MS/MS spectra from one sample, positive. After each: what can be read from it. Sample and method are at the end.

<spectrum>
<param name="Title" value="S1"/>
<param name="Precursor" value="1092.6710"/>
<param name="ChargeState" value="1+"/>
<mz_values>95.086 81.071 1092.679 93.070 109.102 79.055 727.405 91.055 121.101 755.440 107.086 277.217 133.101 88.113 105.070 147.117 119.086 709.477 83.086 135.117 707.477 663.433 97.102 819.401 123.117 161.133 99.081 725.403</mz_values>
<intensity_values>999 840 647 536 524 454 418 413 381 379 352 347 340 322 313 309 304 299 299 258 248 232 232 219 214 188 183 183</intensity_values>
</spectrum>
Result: Low-mass fragments fit 161.133 C12H17+, 147.117 C11H15+, 135.117 C10H15+, 133.101 C10H13+, 123.117 C9H15+, 121.101 C9H13+, 119.086 C9H11+, 109.102 C8H13+, 107.086 C8H11+, 105.070 C8H9+, 97.102 C7H13+, 95.086 C7H11+, 93.070 C7H9+, 91.055 C7H7+, 88.113 C5H14N+, 83.086 C6H11+, 81.071 C6H9+, 79.055 C6H7+. Commonly read as 91.055 (benzyl or tropylium), though other structures fit. It comes off at 668 s.

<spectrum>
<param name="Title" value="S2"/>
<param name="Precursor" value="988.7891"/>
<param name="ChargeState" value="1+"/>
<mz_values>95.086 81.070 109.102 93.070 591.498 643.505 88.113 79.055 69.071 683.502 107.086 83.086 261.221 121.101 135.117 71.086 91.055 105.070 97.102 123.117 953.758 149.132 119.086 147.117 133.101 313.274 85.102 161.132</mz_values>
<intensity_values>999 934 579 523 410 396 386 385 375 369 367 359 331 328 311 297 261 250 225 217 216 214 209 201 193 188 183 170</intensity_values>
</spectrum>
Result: Mass differences fit H2O + NH3 to 953.758. Low-mass fragments fit 161.132 C12H17+, 149.132 C11H17+, 147.117 C11H15+, 135.117 C10H15+, 133.101 C10H13+, 123.117 C9H15+, 121.101 C9H13+, 119.086 C9H11+, 109.102 C8H13+, 107.086 C8H11+, 105.070 C8H9+, 97.102 C7H13+, 95.086 C7H11+, 93.070 C7H9+, 91.055 C7H7+, 88.113 C5H14N+, 85.102 C6H13+, 83.086 C6H11+, 81.070 C6H9+, 79.055 C6H7+, 71.086 C5H11+, 69.071 C5H9+. Commonly read as 91.055 (benzyl or tropylium), though other structures fit. It comes off at 669 s.

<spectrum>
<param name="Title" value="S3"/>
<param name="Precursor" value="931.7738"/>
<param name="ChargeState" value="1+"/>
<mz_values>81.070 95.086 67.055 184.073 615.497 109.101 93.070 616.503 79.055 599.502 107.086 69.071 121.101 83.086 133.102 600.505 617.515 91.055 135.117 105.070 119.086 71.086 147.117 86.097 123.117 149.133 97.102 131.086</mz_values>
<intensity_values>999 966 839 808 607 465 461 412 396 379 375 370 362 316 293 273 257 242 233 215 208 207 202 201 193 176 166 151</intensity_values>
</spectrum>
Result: Low-mass fragments fit 149.133 C11H17+, 147.117 C11H15+, 135.117 C10H15+, 133.102 C10H13+, 131.086 C10H11+, 123.117 C9H15+, 121.101 C9H13+, 119.086 C9H11+, 109.101 C8H13+, 107.086 C8H11+, 105.070 C8H9+, 97.102 C7H13+, 95.086 C7H11+, 93.070 C7H9+, 91.055 C7H7+, 86.097 C5H12N+, 83.086 C6H11+, 81.070 C6H9+, 79.055 C6H7+, 71.086 C5H11+, 69.071 C5H9+, 67.055 C5H7+. Commonly read as 91.055 (benzyl or tropylium), though other structures fit. It comes off at 669 s.

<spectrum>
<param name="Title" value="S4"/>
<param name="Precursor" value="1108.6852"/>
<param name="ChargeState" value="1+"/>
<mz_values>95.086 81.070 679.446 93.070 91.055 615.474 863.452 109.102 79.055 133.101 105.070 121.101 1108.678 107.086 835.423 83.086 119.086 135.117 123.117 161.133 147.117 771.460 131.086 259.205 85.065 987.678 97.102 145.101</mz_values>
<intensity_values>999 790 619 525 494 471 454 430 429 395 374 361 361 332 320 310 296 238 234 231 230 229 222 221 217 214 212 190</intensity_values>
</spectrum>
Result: Low-mass fragments fit 161.133 C12H17+, 147.117 C11H15+, 145.101 C11H13+, 135.117 C10H15+, 133.101 C10H13+, 131.086 C10H11+, 123.117 C9H15+, 121.101 C9H13+, 119.086 C9H11+, 109.102 C8H13+, 107.086 C8H11+, 105.070 C8H9+, 97.102 C7H13+, 95.086 C7H11+, 93.070 C7H9+, 91.055 C7H7+, 83.086 C6H11+, 81.070 C6H9+, 79.055 C6H7+. Commonly read as 91.055 (benzyl or tropylium), though other structures fit. It comes off at 670 s.

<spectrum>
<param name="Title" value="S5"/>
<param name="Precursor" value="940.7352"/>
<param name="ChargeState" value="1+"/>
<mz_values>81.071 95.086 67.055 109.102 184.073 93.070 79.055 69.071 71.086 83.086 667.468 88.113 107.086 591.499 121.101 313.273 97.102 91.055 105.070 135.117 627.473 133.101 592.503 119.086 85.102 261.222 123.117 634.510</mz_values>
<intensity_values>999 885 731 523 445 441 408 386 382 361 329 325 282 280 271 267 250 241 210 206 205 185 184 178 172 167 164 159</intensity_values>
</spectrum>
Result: Low-mass fragments fit 135.117 C10H15+, 133.101 C10H13+, 123.117 C9H15+, 121.101 C9H13+, 119.086 C9H11+, 109.102 C8H13+, 107.086 C8H11+, 105.070 C8H9+, 97.102 C7H13+, 95.086 C7H11+, 93.070 C7H9+, 91.055 C7H7+, 88.113 C5H14N+, 85.102 C6H13+, 83.086 C6H11+, 81.071 C6H9+, 79.055 C6H7+, 71.086 C5H11+, 69.071 C5H9+, 67.055 C5H7+. Commonly read as 91.055 (benzyl or tropylium), though other structures fit. It comes off at 670 s.

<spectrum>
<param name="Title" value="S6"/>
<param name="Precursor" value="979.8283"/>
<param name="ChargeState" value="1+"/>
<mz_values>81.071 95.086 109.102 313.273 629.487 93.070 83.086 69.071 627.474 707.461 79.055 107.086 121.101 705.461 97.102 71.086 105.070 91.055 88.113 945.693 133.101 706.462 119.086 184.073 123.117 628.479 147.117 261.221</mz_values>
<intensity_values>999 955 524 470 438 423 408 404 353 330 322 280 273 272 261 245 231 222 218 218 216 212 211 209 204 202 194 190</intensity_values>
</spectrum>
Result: Low-mass fragments fit 147.117 C11H15+, 133.101 C10H13+, 123.117 C9H15+, 121.101 C9H13+, 119.086 C9H11+, 109.102 C8H13+, 107.086 C8H11+, 105.070 C8H9+, 97.102 C7H13+, 95.086 C7H11+, 93.070 C7H9+, 91.055 C7H7+, 88.113 C5H14N+, 83.086 C6H11+, 81.071 C6H9+, 79.055 C6H7+, 71.086 C5H11+, 69.071 C5H9+. Commonly read as 91.055 (benzyl or tropylium), though other structures fit. It comes off at 671 s.

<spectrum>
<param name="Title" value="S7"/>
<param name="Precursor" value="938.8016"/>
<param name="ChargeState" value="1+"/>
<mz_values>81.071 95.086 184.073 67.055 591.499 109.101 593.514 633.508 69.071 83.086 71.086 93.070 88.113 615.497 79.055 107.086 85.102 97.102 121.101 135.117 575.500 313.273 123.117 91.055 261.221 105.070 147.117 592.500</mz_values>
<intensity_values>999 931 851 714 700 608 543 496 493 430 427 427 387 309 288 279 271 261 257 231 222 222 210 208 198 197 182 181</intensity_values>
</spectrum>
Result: Low-mass fragments fit 135.117 C10H15+, 123.117 C9H15+, 121.101 C9H13+, 109.101 C8H13+, 107.086 C8H11+, 105.070 C8H9+, 97.102 C7H13+, 95.086 C7H11+, 93.070 C7H9+, 91.055 C7H7+, 88.113 C5H14N+, 85.102 C6H13+, 83.086 C6H11+, 81.071 C6H9+, 79.055 C6H7+, 71.086 C5H11+, 69.071 C5H9+, 67.055 C5H7+. Commonly read as 91.055 (benzyl or tropylium), though other structures fit. It comes off at 671 s.

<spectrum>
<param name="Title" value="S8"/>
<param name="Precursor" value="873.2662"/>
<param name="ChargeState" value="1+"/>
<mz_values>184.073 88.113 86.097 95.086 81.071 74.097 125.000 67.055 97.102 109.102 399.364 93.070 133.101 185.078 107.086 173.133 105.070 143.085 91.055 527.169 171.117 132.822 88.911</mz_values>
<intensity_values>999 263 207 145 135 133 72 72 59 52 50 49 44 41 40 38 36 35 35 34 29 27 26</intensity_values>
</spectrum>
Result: Low-mass fragments fit 109.102 C8H13+, 97.102 C7H13+, 95.086 C7H11+, 88.113 C5H14N+, 86.097 C5H12N+, 81.071 C6H9+, 74.097 C4H12N+, 67.055 C5H7+. It comes off at 672 s.

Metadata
Species: Homo sapiens
Run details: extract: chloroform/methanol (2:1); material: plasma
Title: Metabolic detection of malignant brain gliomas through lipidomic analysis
